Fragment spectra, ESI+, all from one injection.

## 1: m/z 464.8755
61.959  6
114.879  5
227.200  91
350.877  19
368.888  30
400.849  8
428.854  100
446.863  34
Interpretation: Likely inorganic or metal-containing ion. Confidence 0.80. Retention 60 s.

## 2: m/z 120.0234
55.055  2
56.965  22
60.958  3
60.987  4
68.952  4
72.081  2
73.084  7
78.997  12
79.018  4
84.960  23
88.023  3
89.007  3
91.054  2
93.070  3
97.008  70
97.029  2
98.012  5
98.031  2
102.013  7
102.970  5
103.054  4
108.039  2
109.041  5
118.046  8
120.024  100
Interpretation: No confident formula. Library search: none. Retention 127 s.

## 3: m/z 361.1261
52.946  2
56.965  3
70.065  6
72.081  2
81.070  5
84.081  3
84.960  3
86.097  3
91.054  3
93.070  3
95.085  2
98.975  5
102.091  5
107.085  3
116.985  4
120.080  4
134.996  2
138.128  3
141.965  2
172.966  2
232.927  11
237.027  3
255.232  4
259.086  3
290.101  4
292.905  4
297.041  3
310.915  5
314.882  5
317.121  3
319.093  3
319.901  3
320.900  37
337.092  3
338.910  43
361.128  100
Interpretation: Small ions: 138.128 C9H16N+, 120.080 C8H10N+, 95.085 C7H11+, 93.070 C7H9+, 91.054 C7H7+, 86.097 C5H12N+, 84.081 C5H10N+, 81.070 C6H9+, 72.081 C4H10N+, 70.065 C4H8N+. No confident formula. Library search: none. Retention 151 s.

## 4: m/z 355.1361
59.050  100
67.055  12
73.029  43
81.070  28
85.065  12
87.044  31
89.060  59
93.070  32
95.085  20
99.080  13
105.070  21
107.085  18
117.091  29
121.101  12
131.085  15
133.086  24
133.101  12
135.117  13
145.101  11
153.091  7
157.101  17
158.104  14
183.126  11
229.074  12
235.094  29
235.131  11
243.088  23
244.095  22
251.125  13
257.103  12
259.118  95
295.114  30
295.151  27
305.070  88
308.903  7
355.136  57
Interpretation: Ion C15H24NaO8+, likely [M+Na]+ of C15H24O8; structure open. Confidence 0.89. Retention 239 s.
Fragment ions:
m/z 59.050 C3H7O+
m/z 67.055 C5H7+
m/z 73.029 C3H5O2+
m/z 81.070 C6H9+
m/z 85.065 C5H9O+
m/z 87.044 C4H7O2+
m/z 89.060 C4H9O2+
m/z 93.070 C7H9+
m/z 95.085 C7H11+
m/z 99.080 C6H11O+
m/z 105.070 C8H9+
m/z 107.085 C8H11+
m/z 117.091 C6H13O2+
m/z 121.101 C9H13+
m/z 131.085 C10H11+
m/z 135.117 C10H15+
m/z 145.101 C11H13+
m/z 153.091 C9H13O2+
m/z 157.101 C12H13+
m/z 235.094 C11H16NaO4+
m/z 235.131 C12H20NaO3+
m/z 244.095 C11H16O6+•
m/z 251.125 C12H20NaO4+
m/z 257.103 C12H17O6+ loss of C3H7NaO2
m/z 259.118 C12H19O6+ loss of C3H5NaO2
m/z 295.114 C13H20NaO6+ loss of C2H4O2
m/z 355.136 C15H24NaO8+ (precursor)

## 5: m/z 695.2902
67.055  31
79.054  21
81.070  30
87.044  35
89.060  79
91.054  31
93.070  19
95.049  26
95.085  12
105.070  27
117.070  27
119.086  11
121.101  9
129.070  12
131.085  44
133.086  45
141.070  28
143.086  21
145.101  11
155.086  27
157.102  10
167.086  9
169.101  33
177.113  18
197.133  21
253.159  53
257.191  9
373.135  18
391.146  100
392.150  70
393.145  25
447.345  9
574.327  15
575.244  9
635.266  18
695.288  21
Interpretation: Small ions: 169.101 C13H13+, 157.102 C12H13+, 155.086 C12H11+, 145.101 C11H13+, 143.086 C11H11+, 141.070 C11H9+, 131.085 C10H11+, 129.070 C10H9+, 121.101 C9H13+, 119.086 C9H11+, 117.070 C9H9+, 105.070 C8H9+, 95.085 C7H11+, 95.049 C6H7O+, 93.070 C7H9+, 91.054 C7H7+, 89.060 C4H9O2+, 87.044 C4H7O2+, 81.070 C6H9+, 79.054 C6H7+, 67.055 C5H7+. Commonly read as 91.054 (benzyl or tropylium), 89.060 (polyethylene glycol unit), though other structures fit. No confident formula. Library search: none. Retention 309 s.

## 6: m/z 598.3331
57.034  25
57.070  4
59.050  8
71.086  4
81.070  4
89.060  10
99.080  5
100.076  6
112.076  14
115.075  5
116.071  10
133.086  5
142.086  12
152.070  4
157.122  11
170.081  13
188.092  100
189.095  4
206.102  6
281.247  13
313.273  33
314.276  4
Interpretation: Small ions: 170.081 C8H12NO3+, 157.122 C9H17O2+, 142.086 C7H12NO2+, 116.071 C5H10NO2+, 112.076 C6H10NO+, 100.076 C5H10NO+, 89.060 C4H9O2+, 59.050 C3H7O+, 57.034 C3H5O+. Ranked ion formulas (unconfirmed): C27H53NO11P+ (score 0.30, explains 94%). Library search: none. Retention 366 s.

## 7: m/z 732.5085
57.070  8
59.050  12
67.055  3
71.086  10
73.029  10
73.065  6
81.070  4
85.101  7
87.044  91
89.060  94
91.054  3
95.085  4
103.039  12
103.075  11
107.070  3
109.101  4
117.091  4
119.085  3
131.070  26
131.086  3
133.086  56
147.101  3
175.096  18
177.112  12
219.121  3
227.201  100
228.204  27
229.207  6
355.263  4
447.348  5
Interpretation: Small ions: 131.070 C6H11O3+, 103.075 C5H11O2+, 103.039 C4H7O3+, 89.060 C4H9O2+, 87.044 C4H7O2+, 85.101 C6H13+, 73.065 C4H9O+, 73.029 C3H5O2+, 71.086 C5H11+, 59.050 C3H7O+, 57.070 C4H9+. Commonly read as 89.060 (polyethylene glycol unit), though other structures fit. No confident formula. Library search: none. Retention 395 s.

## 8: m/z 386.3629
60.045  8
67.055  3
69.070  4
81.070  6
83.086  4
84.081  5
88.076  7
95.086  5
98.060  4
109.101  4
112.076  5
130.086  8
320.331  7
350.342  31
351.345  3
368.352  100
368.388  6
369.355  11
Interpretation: Probably Cer 23:0;O2, C23H47NO3, as [M+H]+. Confidence 0.76. Retention 468 s.
Fragment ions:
m/z 60.045 C2H6NO+
m/z 81.070 C6H9+
m/z 84.081 C5H10N+
m/z 88.076 C4H10NO+
m/z 95.086 C7H11+
m/z 98.060 C5H8NO+
m/z 112.076 C6H10NO+
m/z 130.086 C6H12NO2+
m/z 320.331 C22H42N+ loss of CH6O3
m/z 350.342 C23H44NO+ loss of 2 H2O
m/z 368.352 C23H46NO2+ loss of H2O

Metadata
Organism or sample type: Homo sapiens
Mass spectrometer: Q Exactive
Study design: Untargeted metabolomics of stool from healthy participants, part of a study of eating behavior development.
Extract: ethanol-water (9:1)
Method: C18 RP-UHPLC, Q Exactive, positive mode
Clinical group: healthy
Material: stool
Dataset: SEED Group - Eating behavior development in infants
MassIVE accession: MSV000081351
